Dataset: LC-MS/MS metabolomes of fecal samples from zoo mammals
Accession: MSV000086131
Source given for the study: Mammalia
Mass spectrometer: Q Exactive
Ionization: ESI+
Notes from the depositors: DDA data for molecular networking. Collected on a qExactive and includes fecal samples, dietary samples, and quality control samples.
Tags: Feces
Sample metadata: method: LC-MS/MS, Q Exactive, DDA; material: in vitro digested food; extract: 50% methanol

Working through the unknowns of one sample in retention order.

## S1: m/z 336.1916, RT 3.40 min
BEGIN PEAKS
75.0553 : 11 C2H7N2O+
86.0964 : 20 C5H12N+
120.0807 : 24 C8H10N+
143.1178 : 100 C7H15N2O+
144.1216 : 3
166.0862 : 18 C9H12NO2+
171.1126 : 5 C8H15N2O2+
END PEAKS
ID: [M+H]+ of C17H25N3O4; a weak lead is Gly-Leu-Phe, CC(C)CC(NC(=O)CN)C(=O)NC(Cc1ccccc1)C(=O)O or something close to it.
Chance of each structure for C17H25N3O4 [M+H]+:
- Gly-Ile-Phe, CCC(C)C(NC(=O)CN)C(=O)NC(Cc1ccccc1)C(=O)O, p=22%
- Gly-Leu-Phe, CC(C)CC(NC(=O)CN)C(=O)NC(Cc1ccccc1)C(=O)O, p=19%
- other, p=59%

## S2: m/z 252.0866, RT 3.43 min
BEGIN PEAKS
118.0649 : 3
120.0808 : 100 C8H10N+ phenylalanine immonium
121.0841 : 4
146.0601 : 14 C9H8NO+
166.0865 : 4 C9H12NO2+ (piece *NC(Cc1ccccc1)C(=O)O)
188.0705 : 47 C11H10NO2+ (CH2O2 + H2O lost)
189.0743 : 3
192.0649 : 4
206.0810 : 77 C11H12NO3+ (CH2O2 lost)
207.0843 : 4
END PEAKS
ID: Likely n-carboxyacetyl-d-phenylalanine, O=C(O)CC(=O)NC(Cc1ccccc1)C(=O)O (C12H13NO5, [M+H]+). Class: Carboxylic acids and derivatives.
Chance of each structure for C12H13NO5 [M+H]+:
- n-carboxyacetyl-d-phenylalanine, O=C(O)CC(=O)NC(Cc1ccccc1)C(=O)O, p=75%
- other, p=25%

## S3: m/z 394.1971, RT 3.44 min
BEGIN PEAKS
86.0964 : 18 C5H12N+
120.0808 : 100 C8H10N+
132.1019 : 10 C6H14NO2+
166.0863 : 6 C9H12NO2+
191.1178 : 6 C11H15N2O+
201.1232 : 51 C9H17N2O3+
217.0970 : 21 C12H13N2O2+
235.1076 : 18 C12H15N2O3+
247.1286 : 9 C10H19N2O5+
263.1022 : 6 C13H15N2O4+
END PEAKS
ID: Ion C19H28N3O6+, likely [M+H]+ of C19H27N3O6; structure open. Class: Polypeptides.
Chance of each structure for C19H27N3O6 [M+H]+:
- Phe-Asp-Ile, CCC(C)C(NC(=O)C(CC(=O)O)NC(=O)C(N)Cc1ccccc1)C(=O)O, p=19%
- Phe-Asp-Leu, CC(C)CC(NC(=O)C(CC(=O)O)NC(=O)C(N)Cc1ccccc1)C(=O)O, p=13%
- other, p=68%

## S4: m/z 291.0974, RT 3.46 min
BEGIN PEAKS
130.0651 : 89 C9H8N+
146.0600 : 13 C9H8NO+
159.0918 : 79 C10H11N2+
170.0600 : 24 C11H8NO+
184.0757 : 27 C12H10NO+
185.0707 : 35 C11H9N2O+
188.0705 : 82 C11H10NO2+
201.1021 : 34 C12H13N2O+ (C2H2O4 lost)
227.0813 : 100 C13H11N2O2+ (CH2O2 + H2O lost)
245.0920 : 80 C13H13N2O3+ (CH2O2 lost)
END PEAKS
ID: [M+H]+ of C14H14N2O5; best candidate, uncertain: Malonyltryptophan, O=C(O)CC(=O)NC(Cc1c[nH]c2ccccc12)C(=O)O. Class: Carboxylic acids and derivatives.
Chance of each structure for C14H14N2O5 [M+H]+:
- Malonyltryptophan, O=C(O)CC(=O)NC(Cc1c[nH]c2ccccc12)C(=O)O, p=68%
- other, p=32%

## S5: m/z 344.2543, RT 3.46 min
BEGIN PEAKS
70.0652 : 4 C4H8N+
72.0808 : 52 C4H10N+
86.0964 : 99 C5H12N+
132.1021 : 4 C6H14NO2+
185.1648 : 100 C10H21N2O+
186.1684 : 3
213.1595 : 12 C11H21N2O2+
231.1703 : 10 C11H23N2O3+
END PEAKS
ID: [M+H]+ of C17H33N3O4; a weak lead is Val-Leu-Ile, CCC(C)C(NC(=O)C(CC(C)C)NC(=O)C(N)C(C)C)C(=O)O or something close to it. Class: Polypeptides.
Chance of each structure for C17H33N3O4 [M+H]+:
- Val-Ile-Ile, CCC(C)C(NC(=O)C(NC(=O)C(N)C(C)C)C(C)CC)C(=O)O, p=6%
- Val-Ile-Leu, CCC(C)C(NC(=O)C(N)C(C)C)C(=O)NC(CC(C)C)C(=O)O, p=4%
- Val-Leu-Ile, CCC(C)C(NC(=O)C(CC(C)C)NC(=O)C(N)C(C)C)C(=O)O, p=3%
- other, p=87%

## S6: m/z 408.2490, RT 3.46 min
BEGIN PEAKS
86.0964 : 65 C5H12N+
120.0807 : 4 C8H10N+
136.0757 : 100 C8H10NO+
137.0794 : 2
245.1859 : 4 C12H25N2O3+
249.1596 : 55 C14H21N2O2+
250.1629 : 3
END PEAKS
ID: [M+H]+ of C21H33N3O5; a weak lead is Tyr-Leu-Ile, CCC(C)C(NC(=O)C(CC(C)C)NC(=O)C(N)Cc1ccc(O)cc1)C(=O)O or something close to it.
Chance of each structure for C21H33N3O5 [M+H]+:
- Tyr-Leu-Leu, CC(C)CC(NC(=O)C(CC(C)C)NC(=O)C(N)Cc1ccc(O)cc1)C(=O)O, p=4%
- Tyr-Leu-Ile, CCC(C)C(NC(=O)C(CC(C)C)NC(=O)C(N)Cc1ccc(O)cc1)C(=O)O, p=4%
- Neurotensin 11-13, CCC(C)C(NC(=O)C(N)Cc1ccc(O)cc1)C(=O)NC(CC(C)C)C(=O)O, p=3%
- Leu-Tyr-Ile, CCC(C)C(NC(=O)C(Cc1ccc(O)cc1)NC(=O)C(N)CC(C)C)C(=O)O, p=3%
- other, p=86%

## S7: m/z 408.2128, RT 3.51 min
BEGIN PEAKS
86.0964 : 10 C5H12N+
102.0549 : 10 C4H8NO2+
120.0807 : 100 C8H10N+
132.1019 : 6 C6H14NO2+
136.0756 : 5 C8H10NO+
186.0912 : 10 C12H12NO+
197.1283 : 9 C10H17N2O2+
243.1337 : 18 C11H19N2O4+
249.1231 : 43 C13H17N2O3+
277.1183 : 5 C14H17N2O4+
END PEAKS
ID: Ion C20H30N3O6+, likely [M+H]+ of C20H29N3O6; structure open. Class: Polypeptides.
Chance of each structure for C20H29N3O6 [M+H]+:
- Phe-Glu-Leu, CC(C)CC(NC(=O)C(CCC(=O)O)NC(=O)C(N)Cc1ccccc1)C(=O)O, p=30%
- Phe-Glu-Ile, CCC(C)C(NC(=O)C(CCC(=O)O)NC(=O)C(N)Cc1ccccc1)C(=O)O, p=14%
- other, p=56%

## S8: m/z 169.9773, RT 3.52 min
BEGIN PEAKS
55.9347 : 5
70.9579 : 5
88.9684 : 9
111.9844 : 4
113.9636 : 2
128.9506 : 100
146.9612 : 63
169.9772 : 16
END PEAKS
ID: Likely inorganic or metal-containing ion.

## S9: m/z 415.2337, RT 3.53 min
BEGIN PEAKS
70.0652 : 100 C4H8N+
86.0964 : 32 C5H12N+
141.1022 : 5 C7H13N2O+
157.1336 : 5 C8H17N2O+
183.1492 : 13 C10H19N2O+
188.0704 : 10 C11H10NO2+
205.0971 : 17 C11H13N2O2+
211.1440 : 6 C11H19N2O2+
302.1497 : 91 C16H20N3O3+
303.1530 : 7
END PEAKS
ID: [M+H]+ of C22H30N4O4; a weak lead is CCC(C)C(N)C(=O)N1CCCC1C(=O)NC(Cc1c[nH]c2ccccc12)C(=O)O or something close to it. Class: Carboxylic acids and derivatives.
Chance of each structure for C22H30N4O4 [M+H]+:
- CC(C)CC(N)C(=O)N1CCCC1C(=O)NC(Cc1c[nH]c2ccccc12)C(=O)O, p=17%
- CCC(C)C(N)C(=O)N1CCCC1C(=O)NC(Cc1c[nH]c2ccccc12)C(=O)O, p=6%
- other, p=77%

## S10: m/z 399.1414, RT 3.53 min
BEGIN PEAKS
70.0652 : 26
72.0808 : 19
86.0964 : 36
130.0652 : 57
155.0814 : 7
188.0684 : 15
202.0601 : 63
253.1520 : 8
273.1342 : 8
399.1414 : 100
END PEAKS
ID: Fragments with one fitting formula: 155.0814 C7H11N2O2+, 130.0652 C9H8N+, 86.0964 C5H12N+, 72.0808 C4H10N+, 70.0652 C4H8N+. No confident formula. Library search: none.

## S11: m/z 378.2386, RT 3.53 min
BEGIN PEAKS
70.0652 : 7 C4H8N+
72.0808 : 39 C4H10N+
86.0964 : 100 C5H12N+
120.0808 : 19 C8H10N+
166.0865 : 5 C9H12NO2+
185.1648 : 78 C10H21N2O+
213.1596 : 6 C11H21N2O2+
233.1649 : 9 C14H21N2O+
264.1422 : 3
279.1706 : 4 C15H23N2O3+ (C5H9NO lost)
END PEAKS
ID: [M+H]+ of C20H31N3O4; a weak lead is Val-Ile-Phe, CCC(C)C(NC(=O)C(N)C(C)C)C(=O)NC(Cc1ccccc1)C(=O)O or something close to it. Class: Polypeptides.
Chance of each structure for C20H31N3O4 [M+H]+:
- Val-Leu-Phe, CC(C)CC(NC(=O)C(N)C(C)C)C(=O)NC(Cc1ccccc1)C(=O)O, p=19%
- Val-Ile-Phe, CCC(C)C(NC(=O)C(N)C(C)C)C(=O)NC(Cc1ccccc1)C(=O)O, p=8%
- other, p=73%

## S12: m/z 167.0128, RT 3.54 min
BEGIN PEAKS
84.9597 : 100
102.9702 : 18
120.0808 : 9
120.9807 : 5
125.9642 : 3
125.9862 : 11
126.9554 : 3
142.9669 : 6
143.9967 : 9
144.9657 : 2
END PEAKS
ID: Likely inorganic or metal-containing ion.

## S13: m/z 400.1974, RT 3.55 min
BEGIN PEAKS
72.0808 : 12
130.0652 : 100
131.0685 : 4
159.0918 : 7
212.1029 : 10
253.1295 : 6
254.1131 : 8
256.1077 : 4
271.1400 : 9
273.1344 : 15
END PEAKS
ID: Candidate ion formulas, none certain: C20H26N5O4+ (95% of fragment height). Top candidate: [M+H]+ of C20H25N5O4. If C20H26N5O4+: fragment formulas: 273.1344 C14H17N4O2+, 271.1400 C11H19N4O4+, 256.1077 C14H14N3O2+, 254.1131 C11H16N3O4+, 253.1295 C11H17N4O3+, 212.1029 C9H14N3O3+, 159.0918 C10H11N2+, 130.0652 C9H8N+, 72.0808 C4H10N+. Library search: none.

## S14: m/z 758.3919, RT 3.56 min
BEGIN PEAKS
70.0652 : 25 C4H8N+
86.0964 : 52 C5H12N+
185.0921 : 11 C8H13N2O3+
213.0869 : 100 C9H13N2O4+
229.1184 : 8 C10H17N2O4+
231.1702 : 13 C11H23N2O3+
298.1396 : 11 C13H20N3O5+
298.1761 : 10 C14H24N3O4+
326.1707 : 31 C15H24N3O5+
443.2495 : 10
END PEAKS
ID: Ion C33H56N7O13+, likely [M+H]+ of C33H55N7O13; structure open.

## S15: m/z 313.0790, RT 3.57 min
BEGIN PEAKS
70.0652 : 18 C4H8N+
72.0809 : 6 C4H10N+
86.0965 : 15
127.0002 : 22 C3H4NaO4+
140.0707 : 17 C7H10NO2+
174.0557 : 6 C10H8NO2+
181.0735 : 61 C10H10N2Na+
227.0791 : 32 C11H12N2NaO2+ (C3H2O3 lost)
269.0893 : 100 C13H14N2NaO3+ (CO2 lost)
313.0778 : 23 C14H14N2NaO5+ precursor
END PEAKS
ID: [M+Na]+ of C14H14N2O5; best candidate, uncertain: Malonyltryptophan, O=C(O)CC(=O)NC(Cc1c[nH]c2ccccc12)C(=O)O.
Chance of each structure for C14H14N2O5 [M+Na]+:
- Malonyltryptophan, O=C(O)CC(=O)NC(Cc1c[nH]c2ccccc12)C(=O)O, p=58%
- other, p=42%
